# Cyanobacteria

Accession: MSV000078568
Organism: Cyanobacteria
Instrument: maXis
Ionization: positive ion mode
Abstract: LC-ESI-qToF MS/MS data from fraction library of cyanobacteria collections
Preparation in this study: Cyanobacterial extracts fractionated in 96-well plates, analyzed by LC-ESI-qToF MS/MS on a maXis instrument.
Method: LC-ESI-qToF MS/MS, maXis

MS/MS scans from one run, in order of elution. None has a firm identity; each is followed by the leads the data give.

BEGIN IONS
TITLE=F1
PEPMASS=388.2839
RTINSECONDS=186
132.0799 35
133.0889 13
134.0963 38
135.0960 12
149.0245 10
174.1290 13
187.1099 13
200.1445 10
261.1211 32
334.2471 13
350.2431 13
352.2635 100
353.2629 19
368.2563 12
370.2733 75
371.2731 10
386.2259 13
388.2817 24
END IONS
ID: Neutral losses: H2O to 370.2733, 2 H2O to 352.2635. Tentative composition C24H38NO3+. Estimated probability 0.83.

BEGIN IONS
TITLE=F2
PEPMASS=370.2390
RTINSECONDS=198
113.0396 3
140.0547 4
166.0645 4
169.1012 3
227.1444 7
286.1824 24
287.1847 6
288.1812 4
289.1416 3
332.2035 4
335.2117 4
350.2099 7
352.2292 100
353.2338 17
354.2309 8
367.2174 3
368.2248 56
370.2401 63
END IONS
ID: Neutral losses: H2O to 352.2292. Tentative composition C23H32NO3+. Estimated probability 0.83.

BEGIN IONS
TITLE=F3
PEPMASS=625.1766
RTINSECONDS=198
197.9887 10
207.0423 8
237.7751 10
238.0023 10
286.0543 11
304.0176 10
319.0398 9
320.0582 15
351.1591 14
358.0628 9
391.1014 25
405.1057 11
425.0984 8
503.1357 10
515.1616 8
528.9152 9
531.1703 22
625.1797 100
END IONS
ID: Tentative composition C28H33O16+.

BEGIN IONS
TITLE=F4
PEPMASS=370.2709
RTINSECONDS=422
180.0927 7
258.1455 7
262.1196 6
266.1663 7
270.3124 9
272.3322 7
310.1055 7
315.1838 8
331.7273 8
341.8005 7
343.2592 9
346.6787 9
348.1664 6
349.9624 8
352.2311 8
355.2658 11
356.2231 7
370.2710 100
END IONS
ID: Neutral losses: HCN to 343.2592. Tentative composition C22H37NNaO2+. Another ion of the same compound would help confirm this.

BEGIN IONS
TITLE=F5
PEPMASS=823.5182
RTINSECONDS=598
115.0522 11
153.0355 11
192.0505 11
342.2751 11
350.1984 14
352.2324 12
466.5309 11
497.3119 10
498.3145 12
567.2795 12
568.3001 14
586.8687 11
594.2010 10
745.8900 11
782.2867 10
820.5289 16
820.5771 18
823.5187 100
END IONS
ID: Tentative composition C43H76NaO13+. Another ion of the same compound would help confirm this.
